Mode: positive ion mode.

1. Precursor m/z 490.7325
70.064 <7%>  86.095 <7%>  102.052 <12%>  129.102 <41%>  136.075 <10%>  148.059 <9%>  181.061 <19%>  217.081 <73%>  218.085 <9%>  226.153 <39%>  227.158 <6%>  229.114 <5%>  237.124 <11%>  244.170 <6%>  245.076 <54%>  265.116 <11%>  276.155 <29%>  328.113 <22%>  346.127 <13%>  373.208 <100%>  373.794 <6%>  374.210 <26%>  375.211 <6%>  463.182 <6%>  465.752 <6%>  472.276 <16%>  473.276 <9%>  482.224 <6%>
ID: Fragments with one fitting formula: 129.102 C6H13N2O+, 86.095 C5H12N+, 70.064 C4H8N+. No confident formula. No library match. Elutes at 157 s.

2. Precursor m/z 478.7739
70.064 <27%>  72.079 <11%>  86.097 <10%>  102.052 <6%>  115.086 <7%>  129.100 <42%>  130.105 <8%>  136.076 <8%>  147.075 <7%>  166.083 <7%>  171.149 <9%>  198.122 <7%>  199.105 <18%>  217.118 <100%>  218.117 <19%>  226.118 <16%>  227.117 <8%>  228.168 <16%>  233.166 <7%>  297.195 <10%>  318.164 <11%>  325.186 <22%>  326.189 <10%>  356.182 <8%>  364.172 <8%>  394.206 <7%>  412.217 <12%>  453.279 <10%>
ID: Fragments with one fitting formula: 171.149 C9H19N2O+, 147.075 C5H11N2O3+, 115.086 C5H11N2O+, 86.097 C5H12N+, 70.064 C4H8N+. Commonly read as 70.064 (proline immonium), though other structures fit. No confident formula. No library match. Elutes at 159 s.

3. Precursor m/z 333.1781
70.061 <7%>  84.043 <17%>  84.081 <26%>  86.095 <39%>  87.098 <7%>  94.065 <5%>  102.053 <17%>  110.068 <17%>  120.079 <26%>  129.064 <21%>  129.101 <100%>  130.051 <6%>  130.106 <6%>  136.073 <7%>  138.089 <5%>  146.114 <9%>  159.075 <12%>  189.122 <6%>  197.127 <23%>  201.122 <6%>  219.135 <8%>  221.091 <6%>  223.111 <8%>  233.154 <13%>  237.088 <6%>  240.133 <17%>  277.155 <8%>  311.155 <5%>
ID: Fragments with one fitting formula: 159.075 C6H11N2O3+, 129.064 C5H9N2O2+, 120.079 C8H10N+, 94.065 C6H8N+, 84.081 C5H10N+, 84.043 C4H6NO+. Commonly read as 120.079 (phenylalanine immonium), 84.081 (lysine or pipecolate immonium), 84.043 (glutamate or glutamine fragment), though other structures fit. No confident formula. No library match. Elutes at 161 s.

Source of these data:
Source: Homo sapiens
MS platform: maXis
Preparation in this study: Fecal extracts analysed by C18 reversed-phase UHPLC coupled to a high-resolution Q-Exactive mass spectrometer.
Material: feces
Clinical group: ulcerative colitis
Dataset: IBD Severity Part 2 Human Samples
Keywords: Human, IBD, Fecal, Serum
